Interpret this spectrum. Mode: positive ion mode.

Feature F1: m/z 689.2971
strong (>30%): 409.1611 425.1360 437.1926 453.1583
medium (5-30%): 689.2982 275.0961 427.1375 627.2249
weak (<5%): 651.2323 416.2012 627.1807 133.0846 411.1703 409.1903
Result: Ion formula probably C30H50NaO16+. This ion alone may not settle the call. Some main peaks are unassigned, so the spectrum may be mixed. It comes off at 0.5 min.

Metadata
Source: Homo sapiens
Sample: treatment: peak exercise; method: reversed-phase LC-MS, positive mode, QTOF; clinical group: scleroderma, high risk, normal pulmonary pressures; material: plasma
Dataset: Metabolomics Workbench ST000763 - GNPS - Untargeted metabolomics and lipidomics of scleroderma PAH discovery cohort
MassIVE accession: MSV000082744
